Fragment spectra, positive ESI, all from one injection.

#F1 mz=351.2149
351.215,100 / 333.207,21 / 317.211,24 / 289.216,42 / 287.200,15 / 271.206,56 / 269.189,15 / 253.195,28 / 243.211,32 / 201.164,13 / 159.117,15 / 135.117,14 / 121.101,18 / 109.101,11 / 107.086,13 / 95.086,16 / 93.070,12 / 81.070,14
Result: Ion formula probably C20H31O5+. A better scan would help confirm this. Estimated probability 0.75. Retention 4.6 min.
Assigned peaks: 81.070 C6H9+; 93.070 C7H9+; 95.086 C7H11+; 107.086 C8H11+; 109.101 C8H13+; 121.101 C9H13+; 135.117 C10H15+; 159.117 C12H15+; 201.164 C15H21+; 243.211 C18H27+; 253.195 C19H25+ (loss of CH6O5); 269.189 C19H25O+ (loss of CH6O4); 271.206 C19H27O+ (loss of CH4O4); 287.200 C19H27O2+ (loss of CH2O2 + H2O); 289.216 C19H29O2+ (loss of CH2O3); 333.207 C20H29O4+ (loss of H2O); 351.215 precursor

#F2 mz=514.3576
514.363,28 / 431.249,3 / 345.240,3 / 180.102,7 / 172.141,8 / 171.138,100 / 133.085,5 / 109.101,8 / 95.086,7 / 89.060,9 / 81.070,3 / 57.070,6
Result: [M+NH4]+ of C24H48O10; best candidate, uncertain: CCCCCCCC(=O)OCCOCCOCCOCCOCCOCCOCCOCCO. A better scan would help confirm this. Estimated probability 0.62. Retention 4.6 min.
Chance of each structure for C24H48O10 [M+NH4]+: CCCCCCCC(=O)OCCOCCOCCOCCOCCOCCOCCOCCO, p=0.62; none of these, p=0.38
Assigned peaks: 57.070 C4H9+; 89.060 C4H9O2+; 95.086 C7H11+; 109.101 C8H13+; 133.085 C6H13O3+; 171.138 C10H19O2+; 180.102 C10H14NO2+; 514.363 precursor

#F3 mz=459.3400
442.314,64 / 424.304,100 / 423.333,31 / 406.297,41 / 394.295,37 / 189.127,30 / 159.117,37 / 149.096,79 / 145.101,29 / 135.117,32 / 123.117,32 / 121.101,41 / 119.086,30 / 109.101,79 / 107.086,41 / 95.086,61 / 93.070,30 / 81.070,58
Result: Losses from the precursor: NH3 to 442.314, H2O + NH3 to 424.304. By mass alone: 159.117 C12H15+, 145.101 C11H13+, 135.117 C10H15+, 123.117 C9H15+, 121.101 C9H13+, 119.086 C9H11+, 109.101 C8H13+, 107.086 C8H11+, 95.086 C7H11+, 93.070 C7H9+, 81.070 C6H9+. Tentative formulas, best first: C24H47N2O6+ (score 0.41, explains 92%). Retention 4.6 min.

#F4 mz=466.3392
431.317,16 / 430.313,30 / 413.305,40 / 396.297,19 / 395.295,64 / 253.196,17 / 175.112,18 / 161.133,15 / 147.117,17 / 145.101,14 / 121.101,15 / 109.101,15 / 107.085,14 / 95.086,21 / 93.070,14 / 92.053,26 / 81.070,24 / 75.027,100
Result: Ion C27H48NO3S+, likely [M+H]+ of C27H47NO3S; structure open. Class: Steroids and steroid derivatives. Estimated probability 0.81. Retention 4.6 min.
Chance of each structure for C27H47NO3S [M+H]+: CSCCNC(=O)CCC(C)C1CCC2C3CCC4CC(O)CCC4(C)C3CC(O)C12C, p=0.16; CSCCNC(=O)CCC(C)C1CCC2C3C(O)CC4CC(O)CCC4(C)C3CCC12C, p=0.11; CSCCNC(=O)CCC(C)C1CCC2C3CC(O)C4CC(O)CCC4(C)C3CCC12C (in silico), p=0.03; none of these, p=0.70
Assigned peaks: 75.027 C3H7S+; 81.070 C6H9+; 92.053 C3H10NS+; 93.070 C7H9+; 95.086 C7H11+; 107.085 C8H11+; 109.101 C8H13+; 121.101 C9H13+; 145.101 C11H13+; 147.117 C11H15+; 161.133 C12H17+; 175.112 C12H15O+; 253.196 C19H25+; 430.313 C27H44NOS+ (loss of 2 H2O)

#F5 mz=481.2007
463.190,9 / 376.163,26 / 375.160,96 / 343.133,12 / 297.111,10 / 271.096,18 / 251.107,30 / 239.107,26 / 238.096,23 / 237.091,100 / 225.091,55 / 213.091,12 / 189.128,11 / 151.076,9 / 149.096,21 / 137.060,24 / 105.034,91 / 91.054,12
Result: Ion C31H29O5+, likely [M+H]+ of C31H28O5; structure open. Estimated probability 0.76. Retention 4.6 min.
Assigned peaks: 91.054 C7H7+; 105.034 C7H5O+; 137.060 C8H9O2+; 149.096 C10H13O+; 151.076 C9H11O2+; 189.128 C13H17O+; 213.091 C14H13O2+; 225.091 C15H13O2+; 237.091 C16H13O2+; 239.107 C16H15O2+; 251.107 C17H15O2+; 271.096 C16H15O4+; 297.111 C18H17O4+; 343.133 C23H19O3+; 375.160 C24H23O4+; 463.190 C31H27O4+ (loss of H2O)

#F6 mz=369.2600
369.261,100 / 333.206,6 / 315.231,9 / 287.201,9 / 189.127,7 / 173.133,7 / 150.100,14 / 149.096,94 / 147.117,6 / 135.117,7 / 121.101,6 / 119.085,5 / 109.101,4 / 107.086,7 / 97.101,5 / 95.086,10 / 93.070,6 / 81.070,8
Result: Ion formula probably C19H38NaO5+. This ion alone may not settle the call. Estimated probability 0.57. Retention 4.6 min.
Assigned peaks: 81.070 C6H9+; 93.070 C7H9+; 95.086 C7H11+; 97.101 C7H13+; 107.086 C8H11+; 109.101 C8H13+; 119.085 C9H11+; 121.101 C9H13+; 135.117 C10H15+; 147.117 C11H15+; 149.096 C10H13O+; 173.133 C13H17+; 189.127 C13H17O+; 369.261 precursor

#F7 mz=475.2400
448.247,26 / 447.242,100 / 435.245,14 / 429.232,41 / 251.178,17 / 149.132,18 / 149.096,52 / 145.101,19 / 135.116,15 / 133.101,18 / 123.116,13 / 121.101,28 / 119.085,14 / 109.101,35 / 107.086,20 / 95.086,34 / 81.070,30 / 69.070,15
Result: Ion formula probably C20H35N4O9+. This spectrum alone may not be enough to confirm it. Estimated probability 0.66. Retention 4.6 min.
Assigned peaks: 69.070 C5H9+; 81.070 C6H9+; 95.086 C7H11+; 107.086 C8H11+; 109.101 C8H13+; 119.085 C9H11+; 121.101 C9H13+; 123.116 C9H15+; 133.101 C10H13+; 135.116 C10H15+; 145.101 C11H13+; 149.096 C10H13O+; 149.132 C11H17+; 447.242 C19H35N4O8+ (loss of CO)

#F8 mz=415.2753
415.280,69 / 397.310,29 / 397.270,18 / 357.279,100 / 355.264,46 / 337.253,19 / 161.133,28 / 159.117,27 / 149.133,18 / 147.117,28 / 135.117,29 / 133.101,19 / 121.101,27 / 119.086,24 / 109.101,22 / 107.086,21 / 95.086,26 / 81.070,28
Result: By mass alone: 161.133 C12H17+, 159.117 C12H15+, 149.133 C11H17+, 147.117 C11H15+, 135.117 C10H15+, 133.101 C10H13+, 121.101 C9H13+, 119.086 C9H11+, 109.101 C8H13+, 107.086 C8H11+, 95.086 C7H11+, 81.070 C6H9+. Retention 4.6 min.

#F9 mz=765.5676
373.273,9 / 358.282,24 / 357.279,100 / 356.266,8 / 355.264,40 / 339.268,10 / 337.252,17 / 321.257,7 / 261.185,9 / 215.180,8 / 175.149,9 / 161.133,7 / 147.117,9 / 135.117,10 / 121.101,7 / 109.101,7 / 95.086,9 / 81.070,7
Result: [M+H]+ of C48H76O7; a weak lead is CC(CCC(=O)OC1CCC2(C)C(C1)CC(O)C1C2CCC2(C)C(C(C)CCC(=O)O)CCC12)C1CCC2C3C(=O)CC4CC(O)CCC4(C)C3CCC12C or something close to it. Class: Steroids and steroid derivatives. A better scan would help confirm this. Estimated probability 0.51. Retention 4.6 min.
Chance of each structure: CC(CCC(=O)OC1CCC2(C)C(C1)CC(O)C1C2CCC2(C)C(C(C)CCC(=O)O)CCC12)C1CCC2C3C(=O)CC4CC(O)CCC4(C)C3CCC12C as [M+H]+, p=0.22; CC(CCC(=O)O)C1CCC2C3C(O)CC4CC(OC(=O)CCC(C)C5CCC6C7C(O)CC8CC(O)CCC8(C)C7CC(O)C56C)CCC4(C)C3CCC12C as [M+H-H2O]+, p=0.07; CC(CCC(=O)OC1CCC2(C)C(CCC3C2CC(O)C2(C)C(C(C)CCC(=O)O)CCC32)C1)C1CCC2C3CCC4CC(O)CCC4(C)C3CC(=O)C12C as [M+H]+, p=0.04; none of these, p=0.67
Assigned peaks: 81.070 C6H9+; 95.086 C7H11+; 109.101 C8H13+; 121.101 C9H13+; 135.117 C10H15+; 147.117 C11H15+; 161.133 C12H17+; 175.149 C13H19+; 215.180 C16H23+; 261.185 C17H25O2+; 321.257 C24H33+; 337.252 C24H33O+; 339.268 C24H35O+; 355.264 C24H35O2+; 357.279 C24H37O2+; 373.273 C24H37O3+

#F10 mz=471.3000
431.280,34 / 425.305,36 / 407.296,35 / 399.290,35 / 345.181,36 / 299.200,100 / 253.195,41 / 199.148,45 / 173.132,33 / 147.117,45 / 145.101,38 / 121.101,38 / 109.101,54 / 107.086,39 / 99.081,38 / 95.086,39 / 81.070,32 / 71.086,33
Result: By mass alone: 173.132 C13H17+, 147.117 C11H15+, 145.101 C11H13+, 121.101 C9H13+, 109.101 C8H13+, 107.086 C8H11+, 95.086 C7H11+, 81.070 C6H9+, 71.086 C5H11+. Tentative formulas, best first: C31H39N2O2+ (score 0.17, explains 90%). Retention 4.7 min.

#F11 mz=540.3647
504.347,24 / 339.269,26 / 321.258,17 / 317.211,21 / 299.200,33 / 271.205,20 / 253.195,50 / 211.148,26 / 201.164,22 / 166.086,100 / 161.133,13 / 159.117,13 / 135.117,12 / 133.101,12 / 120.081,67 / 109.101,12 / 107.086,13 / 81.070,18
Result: Ion formula probably C33H50NO5+. A better scan would help confirm this. Estimated probability 0.76. Retention 4.7 min.
Assigned peaks: 81.070 C6H9+; 107.086 C8H11+; 109.101 C8H13+; 120.081 C8H10N+; 133.101 C10H13+; 135.117 C10H15+; 159.117 C12H15+; 161.133 C12H17+; 166.086 C9H12NO2+; 201.164 C15H21+; 211.148 C16H19+; 253.195 C19H25+; 271.205 C19H27O+; 299.200 C20H27O2+; 317.211 C20H29O3+; 321.258 C24H33+; 339.269 C24H35O+; 504.347 C33H46NO3+ (loss of 2 H2O)

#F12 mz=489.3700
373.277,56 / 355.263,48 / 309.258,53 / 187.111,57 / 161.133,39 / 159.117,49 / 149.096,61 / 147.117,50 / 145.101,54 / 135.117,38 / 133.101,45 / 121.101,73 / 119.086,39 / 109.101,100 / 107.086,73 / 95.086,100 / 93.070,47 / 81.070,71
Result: By mass alone: 161.133 C12H17+, 159.117 C12H15+, 147.117 C11H15+, 145.101 C11H13+, 135.117 C10H15+, 133.101 C10H13+, 121.101 C9H13+, 119.086 C9H11+, 109.101 C8H13+, 107.086 C8H11+, 95.086 C7H11+, 93.070 C7H9+, 81.070 C6H9+. Tentative formulas, best first: C29H49N2O4+ (score 0.30, explains 96%). Retention 4.7 min.

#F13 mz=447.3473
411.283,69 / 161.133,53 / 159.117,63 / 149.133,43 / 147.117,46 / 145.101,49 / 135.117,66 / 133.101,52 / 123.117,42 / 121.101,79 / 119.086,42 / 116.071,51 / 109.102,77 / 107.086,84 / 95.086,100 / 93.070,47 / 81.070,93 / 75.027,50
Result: Ion formula probably C28H47O4+. Estimated probability 0.70. Retention 4.7 min.
Assigned peaks: 81.070 C6H9+; 93.070 C7H9+; 95.086 C7H11+; 107.086 C8H11+; 109.102 C8H13+; 119.086 C9H11+; 121.101 C9H13+; 123.117 C9H15+; 133.101 C10H13+; 135.117 C10H15+; 145.101 C11H13+; 147.117 C11H15+; 149.133 C11H17+; 159.117 C12H15+; 161.133 C12H17+

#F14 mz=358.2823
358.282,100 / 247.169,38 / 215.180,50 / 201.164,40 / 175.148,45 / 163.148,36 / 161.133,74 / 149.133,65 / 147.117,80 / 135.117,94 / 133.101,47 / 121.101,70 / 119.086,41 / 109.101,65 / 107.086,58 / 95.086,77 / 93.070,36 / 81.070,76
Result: By mass alone: 163.148 C12H19+, 161.133 C12H17+, 149.133 C11H17+, 147.117 C11H15+, 135.117 C10H15+, 133.101 C10H13+, 121.101 C9H13+, 119.086 C9H11+, 109.101 C8H13+, 107.086 C8H11+, 95.086 C7H11+, 93.070 C7H9+, 81.070 C6H9+. Retention 4.7 min.

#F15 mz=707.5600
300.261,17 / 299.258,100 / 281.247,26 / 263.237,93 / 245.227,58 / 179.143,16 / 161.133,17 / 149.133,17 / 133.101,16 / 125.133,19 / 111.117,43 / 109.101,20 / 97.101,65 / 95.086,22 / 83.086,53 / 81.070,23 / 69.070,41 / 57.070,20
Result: By mass alone: 161.133 C12H17+, 149.133 C11H17+, 133.101 C10H13+, 125.133 C9H17+, 111.117 C8H15+, 109.101 C8H13+, 97.101 C7H13+, 95.086 C7H11+, 83.086 C6H11+, 81.070 C6H9+, 69.070 C5H9+, 57.070 C4H9+. Tentative formulas, best first: C46H75O5+ (score 0.37, explains 93%). Retention 4.7 min.

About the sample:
Sample origin: Rattus norvegicus
MS platform: Q Exactive
Preparation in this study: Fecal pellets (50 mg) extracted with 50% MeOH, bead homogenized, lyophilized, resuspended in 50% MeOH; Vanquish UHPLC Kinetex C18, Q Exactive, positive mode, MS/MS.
Sample metadata: material: feces
Data set: ONR RatStudy
